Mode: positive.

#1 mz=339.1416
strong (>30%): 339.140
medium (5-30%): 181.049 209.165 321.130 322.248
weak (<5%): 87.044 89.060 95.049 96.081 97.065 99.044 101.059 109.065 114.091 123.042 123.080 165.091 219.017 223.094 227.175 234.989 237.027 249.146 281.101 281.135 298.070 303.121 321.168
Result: C15H24NaO7+; most likely C15H24O7 as [M+Na]+. No structure assigned. (p = 0.84). Retention 161 s.
Peaks:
87.044 C4H7O2+
89.060 C4H9O2+
95.049 C6H7O+
97.065 C6H9O+
99.044 C5H7O2+
101.059 C5H9O2+
109.065 C7H9O+
123.042 C5H8NaO2+
123.080 C8H11O+
165.091 C10H13O2+ (loss of C5H11NaO5)
181.049 C9H9O4+ (loss of C6H15NaO3)
223.094 C10H16NaO4+ (loss of C5H8O3)
249.146 C13H22NaO3+ (loss of C2H2O4)
281.135 C13H22NaO5+ (loss of C2H2O2)
321.130 C15H22NaO6+ (loss of H2O)
339.140 precursor

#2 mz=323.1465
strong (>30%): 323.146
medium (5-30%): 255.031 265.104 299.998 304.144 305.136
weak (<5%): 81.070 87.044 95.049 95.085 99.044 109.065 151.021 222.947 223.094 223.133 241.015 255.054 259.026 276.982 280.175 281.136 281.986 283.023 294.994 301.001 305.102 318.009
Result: C15H24NaO6+; most likely C15H24O6 as [M+Na]+. No structure assigned. Retention 88 s.

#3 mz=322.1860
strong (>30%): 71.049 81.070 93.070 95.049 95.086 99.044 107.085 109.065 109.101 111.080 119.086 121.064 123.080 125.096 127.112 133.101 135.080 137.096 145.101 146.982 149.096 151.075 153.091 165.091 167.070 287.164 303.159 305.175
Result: C14H28NO7+; most likely C14H24O7 as [M+NH4]+. No structure assigned. This scan alone may not settle the call. (p = 0.78). Retention 254 s.
Peaks:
71.049 C4H7O+
81.070 C6H9+
93.070 C7H9+
95.049 C6H7O+
95.086 C7H11+
99.044 C5H7O2+
107.085 C8H11+
109.065 C7H9O+
109.101 C8H13+
111.080 C7H11O+
119.086 C9H11+
121.064 C8H9O+
123.080 C8H11O+ (loss of C6H17NO6)
125.096 C8H13O+ (loss of C6H15NO6)
127.112 C8H15O+ (loss of C6H13NO6)
133.101 C10H13+ (loss of C4H15NO7)
135.080 C9H11O+ (loss of C5H17NO6)
137.096 C9H13O+ (loss of C5H15NO6)
145.101 C11H13+ (loss of C3H15NO7)
149.096 C10H13O+ (loss of C4H15NO6)
151.075 C9H11O2+ (loss of C5H17NO5)
153.091 C9H13O2+ (loss of C5H15NO5)
165.091 C10H13O2+ (loss of C4H15NO5)
167.070 C9H11O3+ (loss of C5H17NO4)

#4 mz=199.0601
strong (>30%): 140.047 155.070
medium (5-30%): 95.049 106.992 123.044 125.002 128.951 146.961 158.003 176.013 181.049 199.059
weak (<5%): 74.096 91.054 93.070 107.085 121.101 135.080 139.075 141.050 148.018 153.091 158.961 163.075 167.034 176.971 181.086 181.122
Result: Tentatively Syringic acid, COc1cc(C(=O)O)cc(OC)c1O or a related isomer (C9H10O5, [M+H]+). (p = 0.52). Retention 234 s.
Peaks:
95.049 C6H7O+ (loss of C3H4O4)
123.044 C7H7O2+ (loss of C2H4O3)
140.047 C7H8O3+•
155.070 C8H11O3+ (loss of CO2)
181.049 C9H9O4+ (loss of H2O)
199.059 precursor
Candidates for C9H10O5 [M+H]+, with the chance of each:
Syringic acid, COc1cc(C(=O)O)cc(OC)c1O (40%)
3-Hydroxy-4,5-dimethoxybenzoic acid, COc1cc(C(=O)O)cc(O)c1OC (18%)
not listed (42%)

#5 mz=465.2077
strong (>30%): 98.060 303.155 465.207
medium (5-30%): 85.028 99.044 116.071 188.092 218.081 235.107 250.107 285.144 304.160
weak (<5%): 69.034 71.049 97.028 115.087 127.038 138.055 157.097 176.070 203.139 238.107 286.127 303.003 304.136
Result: Tentatively COC1=C(NC(CCC(N)=O)COC2OC(CO)C(O)C(O)C2O)CC(O)(CO)CC1=O or a related isomer (C19H32N2O11, [M+H]+). (p = 0.52). Retention 22 s.
Peaks:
85.028 C4H5O2+
98.060 C5H8NO+
99.044 C5H7O2+
116.071 C5H10NO2+
176.070 C10H10NO2+
188.092 C8H14NO4+
218.081 C12H12NO3+
235.107 C12H15N2O3+
250.107 C13H16NO4+
285.144 C13H21N2O5+ (loss of C6H12O6)
303.155 C13H23N2O6+ (loss of C6H10O5)
465.207 precursor
Candidates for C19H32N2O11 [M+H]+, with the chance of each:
COC1=C(NC(CCC(N)=O)COC2OC(CO)C(O)C(O)C2O)CC(O)(CO)CC1=O (26%)
COC1=C(NC(CCC(N)=O)COC2C(CO)OC(O)C(O)C2O)CC(O)(CO)CC1=O (13%)
not listed (61%)

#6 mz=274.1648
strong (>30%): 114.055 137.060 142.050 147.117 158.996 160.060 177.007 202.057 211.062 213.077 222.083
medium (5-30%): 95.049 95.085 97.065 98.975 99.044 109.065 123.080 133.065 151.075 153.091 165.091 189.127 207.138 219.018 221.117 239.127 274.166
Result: Ion formula C13H24NO5+; adduct and structure open. (p = 0.93). Retention 154 s.
Peaks:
95.049 C6H7O+ (loss of C7H17NO4)
95.085 C7H11+ (loss of C6H13NO5)
97.065 C6H9O+ (loss of C7H15NO4)
99.044 C5H7O2+ (loss of C8H17NO3)
109.065 C7H9O+ (loss of C6H15NO4)
123.080 C8H11O+ (loss of C5H13NO4)
133.065 C9H9O+ (loss of C4H15NO4)
137.060 C8H9O2+ (loss of C5H15NO3)
147.117 C11H15+ (loss of C2H9NO5)
153.091 C9H13O2+ (loss of C4H11NO3)
160.060 C6H10NO4+ (loss of C7H14O)
165.091 C10H13O2+ (loss of C3H11NO3)
221.117 C13H17O3+ (loss of 2 H2O + NH3)
239.127 C13H19O4+ (loss of H2O + NH3)
274.166 precursor

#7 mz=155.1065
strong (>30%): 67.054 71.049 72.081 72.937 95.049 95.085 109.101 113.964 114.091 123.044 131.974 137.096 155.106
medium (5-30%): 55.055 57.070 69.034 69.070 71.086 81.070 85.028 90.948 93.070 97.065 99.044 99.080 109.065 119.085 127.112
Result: C9H15O2+; most likely C9H14O2 as [M+H]+. No structure assigned. (p = 0.81). Retention 212 s.
Peaks:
55.055 C4H7+ (loss of C5H8O2)
57.070 C4H9+ (loss of C5H6O2)
67.054 C5H7+ (loss of C4H8O2)
69.034 C4H5O+ (loss of C5H10O)
69.070 C5H9+ (loss of C4H6O2)
71.049 C4H7O+ (loss of C5H8O)
71.086 C5H11+ (loss of C4H4O2)
81.070 C6H9+ (loss of C3H6O2)
85.028 C4H5O2+ (loss of C5H10)
93.070 C7H9+ (loss of C2H6O2)
95.049 C6H7O+ (loss of C3H8O)
95.085 C7H11+ (loss of C2H4O2)
97.065 C6H9O+ (loss of C3H6O)
99.044 C5H7O2+ (loss of C4H8)
99.080 C6H11O+ (loss of C3H4O)
109.065 C7H9O+ (loss of C2H6O)
109.101 C8H13+ (loss of CH2O2)
119.085 C9H11+ (loss of 2 H2O)
127.112 C8H15O+ (loss of CO)
137.096 C9H13O+ (loss of H2O)
155.106 precursor
Candidates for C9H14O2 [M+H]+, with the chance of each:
4-Oxo-2-nonenal, CCCCCC(=O)C=CC=O (6%)
5-pentyl-3H-furan-2-one, CCCCCC1=CCC(=O)O1 (6%)
2-propan-2-ylcyclohexane-1,4-dione, CC(C)C1CC(=O)CCC1=O (3%)
not listed (85%)

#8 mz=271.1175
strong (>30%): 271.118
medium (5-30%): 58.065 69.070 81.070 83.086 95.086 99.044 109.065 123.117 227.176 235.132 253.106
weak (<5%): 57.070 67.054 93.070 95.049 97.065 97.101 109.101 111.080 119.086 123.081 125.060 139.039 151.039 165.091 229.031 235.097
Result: C13H19O6+; most likely C13H18O6 as [M+H]+. No structure assigned. This scan alone may not settle the call. (p = 0.84). Retention 83 s.
Peaks:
57.070 C4H9+
67.054 C5H7+
69.070 C5H9+
81.070 C6H9+ (loss of C7H10O6)
83.086 C6H11+ (loss of C7H8O6)
93.070 C7H9+ (loss of C6H10O6)
95.049 C6H7O+ (loss of C7H12O5)
95.086 C7H11+ (loss of C6H8O6)
97.065 C6H9O+ (loss of C7H10O5)
97.101 C7H13+ (loss of C6H6O6)
99.044 C5H7O2+ (loss of C8H12O4)
109.065 C7H9O+ (loss of C6H10O5)
109.101 C8H13+ (loss of C5H6O6)
111.080 C7H11O+ (loss of C6H8O5)
119.086 C9H11+ (loss of C4H8O6)
123.081 C8H11O+ (loss of C5H8O5)
123.117 C9H15+ (loss of C4H4O6)
125.060 C7H9O2+ (loss of C6H10O4)
139.039 C7H7O3+ (loss of C6H12O3)
151.039 C8H7O3+ (loss of C5H12O3)
165.091 C10H13O2+ (loss of C3H6O4)
235.097 C13H15O4+ (loss of 2 H2O)
253.106 C13H17O5+ (loss of H2O)
271.118 precursor

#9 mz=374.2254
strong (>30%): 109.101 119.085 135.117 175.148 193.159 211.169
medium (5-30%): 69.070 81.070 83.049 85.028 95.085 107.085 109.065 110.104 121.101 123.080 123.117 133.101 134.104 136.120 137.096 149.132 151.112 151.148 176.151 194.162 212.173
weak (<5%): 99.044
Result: Tentatively CC1=C(CCC(C)OC2OC(CO)C(O)C(O)C2O)C(C)(C)CC(=O)C1 or a related isomer (C19H32O7, [M+H]+). What was isolated is the M+1 isotope of that ion. (p = 0.55). Retention 202 s.

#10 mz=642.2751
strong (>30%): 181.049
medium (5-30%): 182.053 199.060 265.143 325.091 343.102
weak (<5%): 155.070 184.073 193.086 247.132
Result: Tentatively COc1cc(C(=O)OCC2OC(OC3CC4(C)COC(C)(C3)C4(O)C=CC(C)=CC(=O)O)C(O)C(O)C2O)cc(OC)c1O or a related isomer (C30H40O14, [M+NH4]+). (p = 0.57). Retention 225 s.
Peaks:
181.049 C9H9O4+
199.060 C9H11O5+
265.143 C15H21O4+
325.091 C15H17O8+
343.102 C15H19O9+
Candidates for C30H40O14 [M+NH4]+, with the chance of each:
COc1cc(C(=O)OCC2OC(OC3CC4(C)COC(C)(C3)C4(O)C=CC(C)=CC(=O)O)C(O)C(O)C2O)cc(OC)c1O (57%)
not listed (43%)

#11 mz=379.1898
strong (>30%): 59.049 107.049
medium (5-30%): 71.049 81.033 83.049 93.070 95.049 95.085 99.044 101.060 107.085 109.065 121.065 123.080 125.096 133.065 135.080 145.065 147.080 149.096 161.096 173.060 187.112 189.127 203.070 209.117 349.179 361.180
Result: C24H27O4+; most likely C24H26O4 as [M+H]+. No structure assigned. (p = 0.73). Retention 244 s.
Peaks:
59.049 C3H7O+
71.049 C4H7O+
81.033 C5H5O+
83.049 C5H7O+
93.070 C7H9+
95.049 C6H7O+
95.085 C7H11+
99.044 C5H7O2+
101.060 C5H9O2+
107.049 C7H7O+
107.085 C8H11+
109.065 C7H9O+
121.065 C8H9O+
123.080 C8H11O+
125.096 C8H13O+
133.065 C9H9O+
135.080 C9H11O+
145.065 C10H9O+
147.080 C10H11O+
149.096 C10H13O+
161.096 C11H13O+
173.060 C11H9O2+
187.112 C13H15O+ (loss of C11H12O3)
189.127 C13H17O+ (loss of C11H10O3)
203.070 C12H11O3+ (loss of C12H16O)
209.117 C12H17O3+ (loss of C12H10O)
349.179 C23H25O3+ (loss of CH2O)
361.180 C24H25O3+ (loss of H2O)
Candidates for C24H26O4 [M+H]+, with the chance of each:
Estrofurate, CC(=O)Oc1ccc2c(c1)CC=C1C2CCC2(C)C1CCC2(O)c1ccoc1 (12%)
not listed (88%)

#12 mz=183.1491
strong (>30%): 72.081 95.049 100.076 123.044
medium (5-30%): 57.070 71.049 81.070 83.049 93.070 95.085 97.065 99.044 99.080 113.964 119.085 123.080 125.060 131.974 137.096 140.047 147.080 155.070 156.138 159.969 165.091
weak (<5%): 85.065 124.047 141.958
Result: C10H19N2O+; most likely C10H18N2O as [M+H]+. No structure assigned. This scan alone may not settle the call. (p = 0.92). Retention 214 s.
Peaks:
57.070 C4H9+ (loss of C6H10N2O)
71.049 C4H7O+ (loss of C6H12N2)
72.081 C4H10N+ (loss of C6H9NO)
81.070 C6H9+ (loss of C4H10N2O)
83.049 C5H7O+ (loss of C5H12N2)
85.065 C5H9O+ (loss of C5H10N2)
93.070 C7H9+ (loss of C3H10N2O)
95.049 C6H7O+ (loss of C4H12N2)
95.085 C7H11+ (loss of C3H8N2O)
97.065 C6H9O+ (loss of C4H10N2)
99.080 C6H11O+ (loss of C4H8N2)
100.076 C5H10NO+ (loss of C5H9N)
119.085 C9H11+ (loss of CH8N2O)
123.080 C8H11O+ (loss of C2H8N2)
137.096 C9H13O+ (loss of CH6N2)
156.138 C9H18NO+ (loss of HCN)

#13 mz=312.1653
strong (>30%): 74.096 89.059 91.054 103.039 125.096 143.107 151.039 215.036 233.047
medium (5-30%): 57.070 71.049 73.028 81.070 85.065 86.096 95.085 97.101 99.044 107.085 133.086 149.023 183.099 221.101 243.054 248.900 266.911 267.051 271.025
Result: Ion formula probably C12H26NO8+. This spectrum alone may not be enough to confirm it. (p = 0.77). Retention 54 s.
Peaks:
57.070 C4H9+
71.049 C4H7O+
73.028 C3H5O2+
81.070 C6H9+
85.065 C5H9O+
89.059 C4H9O2+
91.054 C7H7+
95.085 C7H11+
97.101 C7H13+
99.044 C5H7O2+
103.039 C4H7O3+
107.085 C8H11+
125.096 C8H13O+ (loss of C4H13NO7)
133.086 C6H13O3+ (loss of C6H13NO5)
143.107 C8H15O2+ (loss of C4H11NO6)
149.023 C8H5O3+ (loss of C4H21NO5)
151.039 C8H7O3+ (loss of C4H19NO5)
221.101 C9H17O6+ (loss of C3H9NO2)

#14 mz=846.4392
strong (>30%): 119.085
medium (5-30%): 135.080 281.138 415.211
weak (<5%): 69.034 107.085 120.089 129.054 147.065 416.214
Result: Low-mass fragments fit 135.080 C9H11O+, 119.085 C9H11+. No formula scored well. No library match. Retention 346 s.

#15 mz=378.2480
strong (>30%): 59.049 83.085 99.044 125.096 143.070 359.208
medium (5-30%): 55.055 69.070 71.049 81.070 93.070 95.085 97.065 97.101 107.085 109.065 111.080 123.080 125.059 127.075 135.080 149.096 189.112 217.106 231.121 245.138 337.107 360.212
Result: C18H36NO7+; most likely C18H32O7 as [M+NH4]+. No structure assigned. (p = 0.85). Retention 247 s.
Peaks:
55.055 C4H7+
59.049 C3H7O+
69.070 C5H9+
71.049 C4H7O+
81.070 C6H9+
83.085 C6H11+
93.070 C7H9+
95.085 C7H11+
97.065 C6H9O+
97.101 C7H13+
99.044 C5H7O2+
107.085 C8H11+
109.065 C7H9O+
111.080 C7H11O+
123.080 C8H11O+
125.059 C7H9O2+
125.096 C8H13O+
127.075 C7H11O2+
135.080 C9H11O+
143.070 C7H11O3+
149.096 C10H13O+
189.112 C9H17O4+ (loss of C9H19NO3)
217.106 C10H17O5+ (loss of C8H19NO2)
245.138 C12H21O5+ (loss of C6H15NO2)

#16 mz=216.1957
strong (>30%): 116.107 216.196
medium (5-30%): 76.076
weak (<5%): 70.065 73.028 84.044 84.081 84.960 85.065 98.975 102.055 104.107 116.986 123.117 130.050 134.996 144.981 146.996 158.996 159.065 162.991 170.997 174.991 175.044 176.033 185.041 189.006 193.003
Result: C12H26NO2+; most likely C12H25NO2 as [M+H]+. No structure assigned. (p = 0.86). Retention 16 s.
Peaks:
73.028 C3H5O2+ (loss of C9H21N)
76.076 C3H10NO+ (loss of C9H16O)
84.044 C4H6NO+ (loss of C8H20O)
84.081 C5H10N+ (loss of C7H16O2)
85.065 C5H9O+ (loss of C7H17NO)
102.055 C4H8NO2+ (loss of C8H18)
104.107 C5H14NO+ (loss of C7H12O)
116.107 C6H14NO+ (loss of C6H12O)
123.117 C9H15+ (loss of C3H11NO2)
216.196 precursor
Candidates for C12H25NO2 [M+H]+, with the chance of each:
1-(3-hydroxypropyl)-2,2,6,6-tetramethylpiperidin-4-ol, CC1(C)CC(O)CC(C)(C)N1CCCO (in silico) (11%)
1-(2-hydroxypropyl)-2,2,6,6-tetramethylpiperidin-4-ol, CC(O)CN1C(C)(C)CC(O)CC1(C)C (4%)
not listed (85%)

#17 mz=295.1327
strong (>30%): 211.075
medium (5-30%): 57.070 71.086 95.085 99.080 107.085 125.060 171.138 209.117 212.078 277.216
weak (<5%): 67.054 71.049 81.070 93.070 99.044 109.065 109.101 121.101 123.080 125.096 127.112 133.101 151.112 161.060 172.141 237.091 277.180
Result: Ion formula probably C19H19O3+. (p = 0.56). Retention 306 s.
Peaks:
57.070 C4H9+
71.086 C5H11+
81.070 C6H9+
93.070 C7H9+
95.085 C7H11+
99.080 C6H11O+ (loss of C13H8O2)
107.085 C8H11+ (loss of C11H8O3)
121.101 C9H13+ (loss of C10H6O3)
123.080 C8H11O+ (loss of C11H8O2)
125.060 C7H9O2+ (loss of C12H10O)
161.060 C10H9O2+ (loss of C9H10O)
211.075 C14H11O2+ (loss of C5H8O)

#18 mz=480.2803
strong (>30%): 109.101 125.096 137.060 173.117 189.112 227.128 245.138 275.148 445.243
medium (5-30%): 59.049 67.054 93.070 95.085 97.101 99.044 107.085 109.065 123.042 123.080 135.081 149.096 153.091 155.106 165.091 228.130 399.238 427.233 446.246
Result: Ion formula probably C22H42NO10+. Retention 276 s.
Peaks:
59.049 C3H7O+
67.054 C5H7+
93.070 C7H9+
95.085 C7H11+
97.101 C7H13+
99.044 C5H7O2+
107.085 C8H11+
109.065 C7H9O+
109.101 C8H13+
123.080 C8H11O+
125.096 C8H13O+
135.081 C9H11O+
137.060 C8H9O2+
149.096 C10H13O+
153.091 C9H13O2+
155.106 C9H15O2+
165.091 C10H13O2+
173.117 C9H17O3+
189.112 C9H17O4+
227.128 C12H19O4+
245.138 C12H21O5+
275.148 C13H23O6+
399.238 C21H35O7+ (loss of CH7NO3)
427.233 C22H35O8+ (loss of 2 H2O + NH3)
445.243 C22H37O9+ (loss of H2O + NH3)

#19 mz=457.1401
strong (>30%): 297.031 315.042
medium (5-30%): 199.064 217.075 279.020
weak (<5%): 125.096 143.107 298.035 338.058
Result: Tentative formulas, best first: C23H22FN2O7+ 0.29. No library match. Retention 51 s.

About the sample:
Source given for the study: built environment
MS platform: Q Exactive
Preparation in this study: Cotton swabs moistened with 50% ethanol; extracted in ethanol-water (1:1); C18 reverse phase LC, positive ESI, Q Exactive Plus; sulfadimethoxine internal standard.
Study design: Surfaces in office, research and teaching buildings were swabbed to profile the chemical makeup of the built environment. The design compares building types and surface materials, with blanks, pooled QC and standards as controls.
Sample: extract: 50% ethanol; material: rubber surface swab; setting: teaching building; surface location: floor_by_exit; method: C18 positive ESI Q Exactive Plus
Dataset: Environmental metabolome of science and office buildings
Tags: built environment
Accession: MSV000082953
